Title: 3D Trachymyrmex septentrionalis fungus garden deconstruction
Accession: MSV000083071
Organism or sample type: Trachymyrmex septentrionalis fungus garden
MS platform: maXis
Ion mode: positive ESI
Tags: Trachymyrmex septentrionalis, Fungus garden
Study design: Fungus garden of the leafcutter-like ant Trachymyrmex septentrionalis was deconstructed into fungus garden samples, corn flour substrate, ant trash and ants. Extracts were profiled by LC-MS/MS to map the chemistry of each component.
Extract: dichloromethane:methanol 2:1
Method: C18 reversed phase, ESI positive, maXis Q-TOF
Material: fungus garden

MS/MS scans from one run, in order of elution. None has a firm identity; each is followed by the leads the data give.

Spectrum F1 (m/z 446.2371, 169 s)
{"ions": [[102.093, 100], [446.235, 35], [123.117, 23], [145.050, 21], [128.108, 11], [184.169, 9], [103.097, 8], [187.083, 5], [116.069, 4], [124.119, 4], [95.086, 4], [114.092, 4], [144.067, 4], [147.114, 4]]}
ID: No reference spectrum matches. Formula: undetermined. Low-mass fragments fit 128.108 C7H14NO+, 123.117 C9H15+.

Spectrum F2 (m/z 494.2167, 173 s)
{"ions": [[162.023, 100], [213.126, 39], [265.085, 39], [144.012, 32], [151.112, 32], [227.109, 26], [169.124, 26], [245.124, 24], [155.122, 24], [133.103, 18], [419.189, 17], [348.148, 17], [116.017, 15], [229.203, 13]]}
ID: Likely formula C20H35N3O9S ([M+H]+, ion C20H36N3O9S+). Confidence 0.84.
Peak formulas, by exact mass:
- m/z 419.189 C18H31N2O7S+ (C2H5NO2 lost)
- m/z 348.148 C15H26NO6S+
- m/z 245.124 C15H19NS+•
- m/z 213.126 C13H15N3+•
- m/z 162.023 C5H8NO3S+
- m/z 151.112 C10H15O+
- m/z 144.012 C5H6NO2S+
- m/z 116.017 C4H6NOS+
Chance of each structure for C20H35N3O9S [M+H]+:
- NC(CCC(=O)NC(CSC(CCCCCCCO)CC(=O)O)C(=O)NCC(=O)O)C(=O)O (in silico): 0.18
- none of these: 0.82

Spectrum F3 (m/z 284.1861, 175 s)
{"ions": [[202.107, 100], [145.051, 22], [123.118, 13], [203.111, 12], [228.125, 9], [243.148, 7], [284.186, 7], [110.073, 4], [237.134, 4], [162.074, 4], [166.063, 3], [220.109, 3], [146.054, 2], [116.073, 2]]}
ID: Tentative composition C15H26NO4+. A better scan would help confirm this. Confidence 0.83.
Peak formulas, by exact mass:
- m/z 284.186 C15H26NO4+ precursor
- m/z 228.125 C11H18NO4+ (C4H8 lost)
- m/z 202.107 C9H16NO4+ (C6H10 lost)
- m/z 123.118 C9H15+

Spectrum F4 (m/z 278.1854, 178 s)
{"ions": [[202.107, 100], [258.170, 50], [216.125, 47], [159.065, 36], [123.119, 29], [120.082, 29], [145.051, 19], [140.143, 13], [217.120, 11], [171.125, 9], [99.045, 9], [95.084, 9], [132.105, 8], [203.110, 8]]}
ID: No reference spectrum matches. Formula: undetermined. Low-mass fragments fit 140.143 C9H18N+, 99.045 C5H7O2+.

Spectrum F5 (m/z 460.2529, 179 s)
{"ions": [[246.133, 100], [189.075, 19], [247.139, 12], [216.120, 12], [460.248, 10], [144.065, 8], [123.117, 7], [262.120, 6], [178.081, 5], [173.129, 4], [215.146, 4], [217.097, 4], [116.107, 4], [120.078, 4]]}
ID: Likely formula C22H37NO9 ([M+H]+, ion C22H38NO9+). A better scan would help confirm this. Confidence 0.79.
Peak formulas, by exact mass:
- m/z 246.133 C11H20NO5+
- m/z 144.065 C6H10NO3+
- m/z 123.117 C9H15+
Chance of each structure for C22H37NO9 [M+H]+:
- COC(=O)CCC(=O)OC1CC(C)(C)N(CCOC(=O)CCC(=O)OCCO)C(C)(C)C1 (in silico): 0.15
- none of these: 0.85

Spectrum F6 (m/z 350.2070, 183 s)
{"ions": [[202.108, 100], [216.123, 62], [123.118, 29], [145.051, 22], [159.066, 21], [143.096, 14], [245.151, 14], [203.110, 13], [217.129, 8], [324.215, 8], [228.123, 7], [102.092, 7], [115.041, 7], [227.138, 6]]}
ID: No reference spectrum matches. Formula candidates: C18H28N3O4+ 0.43. Low-mass fragments fit 123.118 C9H15+.

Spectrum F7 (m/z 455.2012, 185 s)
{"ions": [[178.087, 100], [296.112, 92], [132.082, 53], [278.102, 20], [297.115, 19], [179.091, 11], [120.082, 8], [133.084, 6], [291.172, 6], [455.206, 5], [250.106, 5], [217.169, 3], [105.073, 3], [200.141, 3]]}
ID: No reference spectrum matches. Formula candidates: C21H31N2O9+ 0.63. The first would be C21H30N2O9 as [M+H]+. Assuming C21H31N2O9+: peaks explained: 291.172 C16H23N2O3+, 278.102 C14H16NO5+, 178.087 C10H12NO2+, 132.082 C9H10N+, 120.082 C8H10N+.

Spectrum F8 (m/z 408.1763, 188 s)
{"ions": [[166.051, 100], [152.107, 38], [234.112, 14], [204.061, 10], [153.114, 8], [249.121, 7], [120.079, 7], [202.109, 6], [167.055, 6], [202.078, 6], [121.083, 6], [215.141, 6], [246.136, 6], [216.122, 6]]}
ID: Likely formula C19H25N3O7 ([M+H]+, ion C19H26N3O7+). A better scan would help confirm this. Confidence 0.70.
Peak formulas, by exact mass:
- m/z 246.136 C11H20NO5+
- m/z 215.141 C10H19N2O3+
- m/z 204.061 C6H10N3O5+
- m/z 202.109 C9H16NO4+
- m/z 166.051 C8H8NO3+
- m/z 152.107 C9H14NO+

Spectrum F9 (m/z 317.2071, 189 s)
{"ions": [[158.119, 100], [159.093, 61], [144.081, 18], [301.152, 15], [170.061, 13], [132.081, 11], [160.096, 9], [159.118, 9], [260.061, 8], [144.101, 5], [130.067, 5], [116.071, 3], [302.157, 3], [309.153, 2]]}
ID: Likely formula C15H28N2O5 ([M+H]+, ion C15H29N2O5+). Confidence 0.83.
Peak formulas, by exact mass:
- m/z 170.061 C11H8NO+
- m/z 159.118 C12H15+
- m/z 159.093 C10H11N2+
- m/z 158.119 C8H16NO2+
- m/z 144.081 C10H10N+
- m/z 132.081 C9H10N+

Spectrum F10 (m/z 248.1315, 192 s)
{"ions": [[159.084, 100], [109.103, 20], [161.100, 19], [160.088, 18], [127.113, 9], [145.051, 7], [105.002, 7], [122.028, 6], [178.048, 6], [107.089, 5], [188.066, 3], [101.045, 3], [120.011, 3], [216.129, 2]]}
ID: Tentative composition C11H22NO3S+. A better scan would help confirm this. Confidence 0.80.
Peak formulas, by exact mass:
- m/z 161.100 C8H17OS+ (C3H5NO2 lost)
- m/z 159.084 C8H15OS+ (C3H7NO2 lost)
- m/z 122.028 C3H8NO2S+

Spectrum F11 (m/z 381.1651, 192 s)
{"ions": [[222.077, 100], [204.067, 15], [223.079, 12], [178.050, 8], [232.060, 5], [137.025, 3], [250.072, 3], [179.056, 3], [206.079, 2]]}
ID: Likely formula C18H24N2O7 ([M+H]+, ion C18H25N2O7+). Confidence 0.81.
Peak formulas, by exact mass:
- m/z 232.060 C12H10NO4+
- m/z 222.077 C11H12NO4+
- m/z 204.067 C11H10NO3+
- m/z 178.050 C9H8NO3+

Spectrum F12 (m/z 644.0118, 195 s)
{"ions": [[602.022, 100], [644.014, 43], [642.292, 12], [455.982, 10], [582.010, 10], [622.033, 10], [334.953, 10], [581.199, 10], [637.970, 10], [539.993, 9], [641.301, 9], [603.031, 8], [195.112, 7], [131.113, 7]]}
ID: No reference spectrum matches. Formula: undetermined.

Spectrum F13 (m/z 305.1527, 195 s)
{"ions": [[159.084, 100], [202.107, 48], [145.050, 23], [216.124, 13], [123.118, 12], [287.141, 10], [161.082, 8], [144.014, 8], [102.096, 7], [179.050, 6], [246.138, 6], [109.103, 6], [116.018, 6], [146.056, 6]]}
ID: Tentative composition C13H25N2O4S+. Confidence 0.59.
Peak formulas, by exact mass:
- m/z 216.124 C10H18NO4+ (C3H7NS lost)
- m/z 202.107 C9H16NO4+
- m/z 179.050 C5H11N2O3S+
- m/z 161.082 C7H13O4+
- m/z 159.084 C8H15OS+
- m/z 145.050 C6H9O4+
- m/z 123.118 C9H15+
- m/z 116.018 C4H6NOS+

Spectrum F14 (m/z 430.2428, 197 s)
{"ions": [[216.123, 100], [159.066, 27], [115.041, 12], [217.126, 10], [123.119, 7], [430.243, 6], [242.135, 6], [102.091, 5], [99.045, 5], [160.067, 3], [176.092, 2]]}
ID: [M+H]+ of C21H35NO8, probably COC(=O)CCC(=O)OCCN1C(C)(C)CC(OC(=O)CCC(=O)OC)CC1(C)C. Class: Carboxylic acids and derivatives. Confidence 0.78.
Peak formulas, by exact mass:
- m/z 430.243 C21H36NO8+ precursor
- m/z 216.123 C10H18NO4+
- m/z 159.066 C7H11O4+ (piece *CCOC(=O)CCC(=O)OC)
- m/z 115.041 C8H5N+•
- m/z 102.091 C5H12NO+
- m/z 99.045 C5H7O2+
Chance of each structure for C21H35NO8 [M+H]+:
- COC(=O)CCC(=O)OCCN1C(C)(C)CC(OC(=O)CCC(=O)OC)CC1(C)C: 0.78
- none of these: 0.22

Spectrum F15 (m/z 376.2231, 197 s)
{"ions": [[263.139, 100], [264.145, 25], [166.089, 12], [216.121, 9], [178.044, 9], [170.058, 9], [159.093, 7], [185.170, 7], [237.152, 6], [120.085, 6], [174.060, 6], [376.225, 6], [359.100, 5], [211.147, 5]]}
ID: Likely formula C20H29N3O4 ([M+H]+, ion C20H30N3O4+). Confidence 0.82.
Peak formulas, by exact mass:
- m/z 376.225 C20H30N3O4+ precursor
- m/z 263.139 C14H19N2O3+
- m/z 159.093 C10H11N2+
Chance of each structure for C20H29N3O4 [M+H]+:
- Ile-Pro-Phe, CCC(C)C(N)C(=O)N1CCCC1C(=O)NC(Cc1ccccc1)C(=O)O: 0.37
- Leu-Pro-Phe, CC(C)CC(N)C(=O)N1CCCC1C(=O)NC(Cc1ccccc1)C(=O)O: 0.12
- none of these: 0.51

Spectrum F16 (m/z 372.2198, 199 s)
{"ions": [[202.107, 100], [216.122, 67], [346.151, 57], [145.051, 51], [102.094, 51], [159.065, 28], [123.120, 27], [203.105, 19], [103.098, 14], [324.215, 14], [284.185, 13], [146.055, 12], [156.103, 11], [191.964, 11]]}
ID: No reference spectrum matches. Formula: undetermined. Low-mass fragments fit 156.103 C8H14NO2+.

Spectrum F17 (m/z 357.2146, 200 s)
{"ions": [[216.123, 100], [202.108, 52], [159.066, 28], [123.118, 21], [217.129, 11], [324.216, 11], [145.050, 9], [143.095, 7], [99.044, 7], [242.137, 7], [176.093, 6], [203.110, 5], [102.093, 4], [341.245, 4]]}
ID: Likely magnesium adduct ion: MgC17H34N2O2Cl+. Confidence 0.51.

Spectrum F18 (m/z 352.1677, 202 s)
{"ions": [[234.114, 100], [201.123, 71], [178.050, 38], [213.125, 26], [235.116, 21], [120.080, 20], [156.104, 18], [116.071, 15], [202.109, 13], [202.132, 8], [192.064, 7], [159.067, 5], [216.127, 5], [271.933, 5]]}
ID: Tentative composition C20H22N3O3+. A better scan would help confirm this. Confidence 0.73.
Peak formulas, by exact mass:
- m/z 234.114 C13H16NO3+
- m/z 213.125 C10H17N2O3+
- m/z 178.050 C9H8NO3+
- m/z 120.080 C8H10N+
- m/z 116.071 C5H10NO2+
Chance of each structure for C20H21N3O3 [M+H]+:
- Trp-Phe, NC(Cc1c[nH]c2ccccc12)C(=O)NC(Cc1ccccc1)C(=O)O: 0.13
- none of these: 0.87

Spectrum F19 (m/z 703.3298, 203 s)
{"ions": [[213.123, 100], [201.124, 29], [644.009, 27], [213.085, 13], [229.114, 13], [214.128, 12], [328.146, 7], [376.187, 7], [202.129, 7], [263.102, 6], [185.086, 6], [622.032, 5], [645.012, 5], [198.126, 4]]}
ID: Likely formula C33H46N6O11 ([M+H]+, ion C33H47N6O11+). Confidence 0.75.
Peak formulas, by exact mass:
- m/z 229.114 C5H17N4O6+
- m/z 213.085 C4H13N4O6+
- m/z 201.124 C9H17N2O3+

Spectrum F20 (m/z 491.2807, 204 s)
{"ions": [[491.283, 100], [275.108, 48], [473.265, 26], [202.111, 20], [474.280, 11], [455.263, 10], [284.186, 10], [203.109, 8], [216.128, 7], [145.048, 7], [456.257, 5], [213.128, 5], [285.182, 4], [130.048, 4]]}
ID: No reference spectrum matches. Formula: undetermined. Precursor loses 2 H2O to 455.263.

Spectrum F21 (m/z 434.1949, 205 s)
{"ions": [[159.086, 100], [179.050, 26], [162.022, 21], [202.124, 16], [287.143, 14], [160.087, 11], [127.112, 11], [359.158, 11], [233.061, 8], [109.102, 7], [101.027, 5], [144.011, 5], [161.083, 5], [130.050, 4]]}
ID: Likely formula C18H31N3O7S ([M+H]+, ion C18H32N3O7S+).

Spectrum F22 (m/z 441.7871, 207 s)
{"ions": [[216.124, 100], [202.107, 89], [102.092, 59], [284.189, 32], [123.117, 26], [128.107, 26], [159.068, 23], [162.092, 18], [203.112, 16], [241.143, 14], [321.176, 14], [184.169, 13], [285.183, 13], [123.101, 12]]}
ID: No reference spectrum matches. Formula: undetermined. Low-mass fragments fit 123.117 C9H15+, 102.092 C5H12NO+.

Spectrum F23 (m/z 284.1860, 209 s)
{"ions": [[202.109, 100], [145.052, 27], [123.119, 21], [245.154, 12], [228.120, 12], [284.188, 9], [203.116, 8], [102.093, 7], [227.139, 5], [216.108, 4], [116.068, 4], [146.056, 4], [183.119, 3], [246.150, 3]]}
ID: The ion is C15H26NO4+. A better scan would help confirm this. Confidence 0.91.
Peak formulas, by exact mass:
- m/z 284.188 C15H26NO4+ precursor
- m/z 202.109 C9H16NO4+ (C6H10 lost)

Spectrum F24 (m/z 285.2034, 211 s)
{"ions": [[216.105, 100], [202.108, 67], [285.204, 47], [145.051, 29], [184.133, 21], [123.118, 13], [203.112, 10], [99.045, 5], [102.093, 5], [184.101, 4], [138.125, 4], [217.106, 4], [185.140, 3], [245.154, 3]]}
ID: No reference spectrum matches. Formula: undetermined.

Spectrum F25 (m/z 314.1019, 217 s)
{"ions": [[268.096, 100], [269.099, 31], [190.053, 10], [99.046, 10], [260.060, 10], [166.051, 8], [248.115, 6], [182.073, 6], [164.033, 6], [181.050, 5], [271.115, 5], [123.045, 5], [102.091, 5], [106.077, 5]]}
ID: Likely formula C17H15NO5 ([M+H]+, ion C17H16NO5+). Confidence 0.79.
Peak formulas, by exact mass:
- m/z 268.096 C16H14NO3+ (CH2O2 lost)
- m/z 181.050 C9H9O4+
- m/z 166.051 C8H8NO3+
- m/z 123.045 C7H7O2+

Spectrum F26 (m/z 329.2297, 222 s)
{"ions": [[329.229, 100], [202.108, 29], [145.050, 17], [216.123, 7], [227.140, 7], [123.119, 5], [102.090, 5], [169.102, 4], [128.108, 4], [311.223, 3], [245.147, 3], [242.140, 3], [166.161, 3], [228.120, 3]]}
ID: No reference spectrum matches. Formula: undetermined. Low-mass fragments fit 169.102 C13H13+, 128.108 C7H14NO+.

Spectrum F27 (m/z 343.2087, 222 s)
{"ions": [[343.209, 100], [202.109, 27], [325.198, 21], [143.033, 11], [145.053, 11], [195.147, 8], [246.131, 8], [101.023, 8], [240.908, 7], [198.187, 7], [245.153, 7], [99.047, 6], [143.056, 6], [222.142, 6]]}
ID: The ion is C16H32NaO6+. A better scan would help confirm this.

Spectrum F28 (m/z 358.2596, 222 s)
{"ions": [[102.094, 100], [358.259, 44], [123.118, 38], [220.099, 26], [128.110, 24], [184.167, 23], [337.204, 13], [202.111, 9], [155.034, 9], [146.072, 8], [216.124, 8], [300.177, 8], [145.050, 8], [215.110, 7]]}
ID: Tentative composition C19H36NO5+. A better scan would help confirm this. Some main peaks are unassigned, so the spectrum may be mixed.

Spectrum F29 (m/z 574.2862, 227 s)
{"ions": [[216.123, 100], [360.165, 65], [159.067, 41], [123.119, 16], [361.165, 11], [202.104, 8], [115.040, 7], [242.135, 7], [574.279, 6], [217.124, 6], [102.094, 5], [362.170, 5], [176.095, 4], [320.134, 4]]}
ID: Tentative composition C27H44NO12+. A better scan would help confirm this. Confidence 0.75.
Peak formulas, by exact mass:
- m/z 360.165 C16H26NO8+
- m/z 216.123 C10H18NO4+
- m/z 159.067 C7H11O4+
- m/z 115.040 C5H7O3+
